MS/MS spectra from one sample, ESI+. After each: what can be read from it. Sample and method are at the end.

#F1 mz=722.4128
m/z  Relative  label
70.0655  100  C4H8N+
155.0816  28  C7H11N2O2+
127.0868  25  C6H11N2O+
183.1495  21  C10H19N2O+
263.1394  11  C14H19N2O3+
86.0966  11  C5H12N+
211.1443  10  C11H19N2O2+
342.2399  10  C17H32N3O4+
229.1548  7  C11H21N2O3+
252.1359  6
381.1784  6
84.0808  6  C5H10N+
120.0809  6  C8H10N+
72.0811  5  C4H10N+
244.1295  5  C10H18N3O4+
71.0688  5
217.1333  5  C13H17N2O+
116.0707  5  C5H10NO2+
-> Tentative composition C39H56N5O8+. (p = 0.52). Elutes at 247 s.

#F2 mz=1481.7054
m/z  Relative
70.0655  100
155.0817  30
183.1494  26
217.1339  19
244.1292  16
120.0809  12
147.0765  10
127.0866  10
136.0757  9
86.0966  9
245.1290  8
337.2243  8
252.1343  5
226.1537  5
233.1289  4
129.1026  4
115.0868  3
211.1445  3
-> Low-mass fragments fit 155.0817 C7H11N2O2+, 147.0765 C5H11N2O3+, 136.0757 C8H10NO+, 127.0866 C6H11N2O+, 120.0809 C8H10N+, 86.0966 C5H12N+, 70.0655 C4H8N+. Elutes at 248 s.

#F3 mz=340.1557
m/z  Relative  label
340.1558  100  C15H27NNaO4S+ (precursor)
276.1574  67  C14H23NNaO3+ (loss of CH4OS)
188.0354  20  C5H11NNaO3S+ (loss of C10H16O)
249.1338  8
124.0371  8  C4H7NNaO2+
152.0321  3  C5H7NNaO3+ (loss of C10H20OS)
96.0055  3  C2H3NNaO2+
139.0242  3
192.1362  2
322.1476  2
128.0710  2
-> Tentative composition C15H27NNaO4S+. This ion alone may not settle the call. (p = 0.83). Elutes at 255 s.

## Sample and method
Source given for the study: Bacteria
Instrument: Q Exactive
Study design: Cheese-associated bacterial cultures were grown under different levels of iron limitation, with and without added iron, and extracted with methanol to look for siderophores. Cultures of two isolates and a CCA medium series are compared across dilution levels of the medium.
Strain: JB182
Title: Cheese culture extracts 20190516
Keywords: cheese, bacteria, siderophore
